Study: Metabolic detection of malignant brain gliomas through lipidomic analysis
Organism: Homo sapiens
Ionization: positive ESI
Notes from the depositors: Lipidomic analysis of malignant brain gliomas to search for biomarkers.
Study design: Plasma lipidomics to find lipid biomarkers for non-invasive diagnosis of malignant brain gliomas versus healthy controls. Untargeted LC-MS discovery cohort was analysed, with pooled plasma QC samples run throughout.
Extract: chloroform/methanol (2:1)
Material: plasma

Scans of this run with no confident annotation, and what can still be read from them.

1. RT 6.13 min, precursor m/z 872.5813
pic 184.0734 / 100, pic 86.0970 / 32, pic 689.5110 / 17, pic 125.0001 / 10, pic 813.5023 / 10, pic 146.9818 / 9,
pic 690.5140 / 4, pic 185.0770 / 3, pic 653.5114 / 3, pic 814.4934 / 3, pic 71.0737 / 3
Likely the lipid PC 42:9;O (C50H82NO9P, [M+H]+). Estimated probability 0.84.
Annotated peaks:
- 125.0001 C2H6O4P+
- 86.0970 C5H12N+

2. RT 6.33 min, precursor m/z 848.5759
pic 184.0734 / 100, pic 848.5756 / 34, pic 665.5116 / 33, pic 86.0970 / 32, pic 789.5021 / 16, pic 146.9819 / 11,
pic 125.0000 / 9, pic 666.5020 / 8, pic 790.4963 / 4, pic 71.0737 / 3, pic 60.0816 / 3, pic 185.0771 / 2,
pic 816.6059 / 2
Ion formula probably C46H84NNaO9P+. Another ion of the same compound would help confirm this. Estimated probability 0.85.
Annotated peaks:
- 848.5756 C46H84NNaO9P+ precursor
- 789.5021 C43H75NaO9P+
- 666.5020 C40H70NNaO3P+
- 146.9819 C2H5NaO4P+
- 86.0970 C5H12N+

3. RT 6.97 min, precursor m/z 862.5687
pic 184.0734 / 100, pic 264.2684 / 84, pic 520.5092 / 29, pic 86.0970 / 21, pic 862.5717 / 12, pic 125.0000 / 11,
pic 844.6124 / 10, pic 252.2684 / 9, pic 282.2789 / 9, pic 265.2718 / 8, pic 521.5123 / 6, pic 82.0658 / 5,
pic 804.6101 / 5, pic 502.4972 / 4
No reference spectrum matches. No formula scored well. Fragments with one fitting formula: 86.0970 C5H12N+, 82.0658 C5H8N+.

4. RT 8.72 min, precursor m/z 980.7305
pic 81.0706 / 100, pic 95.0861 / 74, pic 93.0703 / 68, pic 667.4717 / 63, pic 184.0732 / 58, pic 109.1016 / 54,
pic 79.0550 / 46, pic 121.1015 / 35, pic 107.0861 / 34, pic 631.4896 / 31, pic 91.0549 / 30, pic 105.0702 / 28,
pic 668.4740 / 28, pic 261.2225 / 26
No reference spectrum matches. No formula scored well. Fragments with one fitting formula: 121.1015 C9H13+, 109.1016 C8H13+, 107.0861 C8H11+, 105.0702 C8H9+, 95.0861 C7H11+, 93.0703 C7H9+, 91.0549 C7H7+, 81.0706 C6H9+, 79.0550 C6H7+. Commonly read as 91.0549 (benzyl or tropylium), though other structures fit.

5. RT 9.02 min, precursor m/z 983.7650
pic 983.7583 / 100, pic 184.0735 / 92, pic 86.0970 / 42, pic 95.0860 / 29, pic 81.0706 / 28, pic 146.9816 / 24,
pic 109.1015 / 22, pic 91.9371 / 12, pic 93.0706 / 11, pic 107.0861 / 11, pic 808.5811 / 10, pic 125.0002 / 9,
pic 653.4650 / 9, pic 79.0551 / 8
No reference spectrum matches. No formula scored well. Fragments with one fitting formula: 109.1015 C8H13+, 107.0861 C8H11+, 95.0860 C7H11+, 93.0706 C7H9+, 86.0970 C5H12N+, 81.0706 C6H9+, 79.0551 C6H7+.

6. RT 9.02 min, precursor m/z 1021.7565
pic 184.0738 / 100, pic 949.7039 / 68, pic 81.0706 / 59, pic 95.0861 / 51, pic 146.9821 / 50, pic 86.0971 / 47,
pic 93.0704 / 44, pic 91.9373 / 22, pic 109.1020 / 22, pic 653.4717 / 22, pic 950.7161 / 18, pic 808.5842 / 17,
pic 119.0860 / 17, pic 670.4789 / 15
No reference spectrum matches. No formula scored well. Fragments with one fitting formula: 119.0860 C9H11+, 109.1020 C8H13+, 95.0861 C7H11+, 93.0704 C7H9+, 86.0971 C5H12N+, 81.0706 C6H9+.

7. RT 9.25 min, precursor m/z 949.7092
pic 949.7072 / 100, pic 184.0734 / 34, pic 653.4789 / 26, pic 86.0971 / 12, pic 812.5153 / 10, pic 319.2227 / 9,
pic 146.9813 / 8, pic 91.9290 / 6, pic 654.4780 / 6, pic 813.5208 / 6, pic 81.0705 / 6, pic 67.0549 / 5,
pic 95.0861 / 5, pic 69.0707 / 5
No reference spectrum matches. No formula scored well. Fragments with one fitting formula: 95.0861 C7H11+, 86.0971 C5H12N+, 81.0705 C6H9+, 69.0707 C5H9+, 67.0549 C5H7+.

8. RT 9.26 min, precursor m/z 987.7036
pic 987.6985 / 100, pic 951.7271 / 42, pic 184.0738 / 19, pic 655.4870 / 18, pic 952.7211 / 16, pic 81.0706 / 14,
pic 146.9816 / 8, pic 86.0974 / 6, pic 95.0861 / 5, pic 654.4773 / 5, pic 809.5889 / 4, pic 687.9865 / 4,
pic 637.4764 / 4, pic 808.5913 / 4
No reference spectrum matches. No formula scored well. Precursor loses HCl to 951.7271. Fragments with one fitting formula: 95.0861 C7H11+, 86.0974 C5H12N+, 81.0706 C6H9+.

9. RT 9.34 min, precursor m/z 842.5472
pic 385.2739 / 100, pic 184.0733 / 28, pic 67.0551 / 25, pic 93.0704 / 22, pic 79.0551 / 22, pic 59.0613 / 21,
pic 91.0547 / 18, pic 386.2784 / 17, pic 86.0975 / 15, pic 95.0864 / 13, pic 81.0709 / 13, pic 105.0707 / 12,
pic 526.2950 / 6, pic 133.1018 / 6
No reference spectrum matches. No formula scored well. Fragments with one fitting formula: 133.1018 C10H13+, 105.0707 C8H9+, 95.0864 C7H11+, 93.0704 C7H9+, 91.0547 C7H7+, 86.0975 C5H12N+, 81.0709 C6H9+, 79.0551 C6H7+, 67.0551 C5H7+, 59.0613 C2H7N2+. Commonly read as 91.0547 (benzyl or tropylium), though other structures fit.

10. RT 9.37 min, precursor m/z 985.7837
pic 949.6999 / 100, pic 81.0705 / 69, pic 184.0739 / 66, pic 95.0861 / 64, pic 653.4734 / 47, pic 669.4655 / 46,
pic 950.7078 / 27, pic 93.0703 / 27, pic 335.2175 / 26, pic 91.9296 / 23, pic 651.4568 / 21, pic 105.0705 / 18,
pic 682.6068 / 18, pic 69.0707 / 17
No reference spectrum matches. No formula scored well. Fragments with one fitting formula: 105.0705 C8H9+, 95.0861 C7H11+, 93.0703 C7H9+, 81.0705 C6H9+, 69.0707 C5H9+.

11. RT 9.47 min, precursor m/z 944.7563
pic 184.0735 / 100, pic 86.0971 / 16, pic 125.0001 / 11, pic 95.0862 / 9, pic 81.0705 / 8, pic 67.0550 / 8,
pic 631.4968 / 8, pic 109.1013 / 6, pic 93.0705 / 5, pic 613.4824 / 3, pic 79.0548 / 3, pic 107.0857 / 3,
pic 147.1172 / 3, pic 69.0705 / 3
Tentatively the lipid SM 51:8;O2 (C56H99N2O6P, [M+NH4]+). Estimated probability 0.58.
Annotated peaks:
- 125.0001 C2H6O4P+
- 109.1013 C8H13+
- 95.0862 C7H11+
- 93.0705 C7H9+
- 86.0971 C5H12N+
- 81.0705 C6H9+
- 67.0550 C5H7+

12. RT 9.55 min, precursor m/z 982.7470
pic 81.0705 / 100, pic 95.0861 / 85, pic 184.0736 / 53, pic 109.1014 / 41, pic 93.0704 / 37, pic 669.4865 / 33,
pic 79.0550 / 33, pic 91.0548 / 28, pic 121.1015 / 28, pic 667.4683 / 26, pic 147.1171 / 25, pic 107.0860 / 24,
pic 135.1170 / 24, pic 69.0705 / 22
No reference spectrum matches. No formula scored well. Fragments with one fitting formula: 147.1171 C11H15+, 135.1170 C10H15+, 121.1015 C9H13+, 109.1014 C8H13+, 107.0860 C8H11+, 95.0861 C7H11+, 93.0704 C7H9+, 91.0548 C7H7+, 81.0705 C6H9+, 79.0550 C6H7+, 69.0705 C5H9+. Commonly read as 91.0548 (benzyl or tropylium), though other structures fit.

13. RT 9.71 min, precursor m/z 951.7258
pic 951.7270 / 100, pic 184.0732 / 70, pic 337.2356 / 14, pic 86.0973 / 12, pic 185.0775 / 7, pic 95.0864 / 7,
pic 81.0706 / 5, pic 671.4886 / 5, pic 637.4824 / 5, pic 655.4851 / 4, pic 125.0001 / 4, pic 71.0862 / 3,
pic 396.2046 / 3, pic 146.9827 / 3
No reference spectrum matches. No formula scored well. Fragments with one fitting formula: 95.0864 C7H11+, 86.0973 C5H12N+, 81.0706 C6H9+, 71.0862 C5H11+.

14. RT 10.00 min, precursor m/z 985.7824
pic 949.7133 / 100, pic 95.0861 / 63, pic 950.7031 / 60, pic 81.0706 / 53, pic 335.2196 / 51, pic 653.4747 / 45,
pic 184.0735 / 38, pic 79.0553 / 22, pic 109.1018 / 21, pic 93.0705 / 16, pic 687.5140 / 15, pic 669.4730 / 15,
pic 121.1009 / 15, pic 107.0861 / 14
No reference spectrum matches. No formula scored well. Fragments with one fitting formula: 121.1009 C9H13+, 109.1018 C8H13+, 107.0861 C8H11+, 95.0861 C7H11+, 93.0705 C7H9+, 81.0706 C6H9+, 79.0553 C6H7+.

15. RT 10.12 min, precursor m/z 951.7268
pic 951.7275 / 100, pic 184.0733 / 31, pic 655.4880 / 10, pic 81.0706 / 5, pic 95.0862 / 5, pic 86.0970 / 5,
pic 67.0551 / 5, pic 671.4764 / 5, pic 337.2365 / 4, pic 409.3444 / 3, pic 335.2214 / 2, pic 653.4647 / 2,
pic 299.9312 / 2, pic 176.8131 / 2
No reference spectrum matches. No formula scored well. Fragments with one fitting formula: 95.0862 C7H11+, 86.0970 C5H12N+, 81.0706 C6H9+, 67.0551 C5H7+.
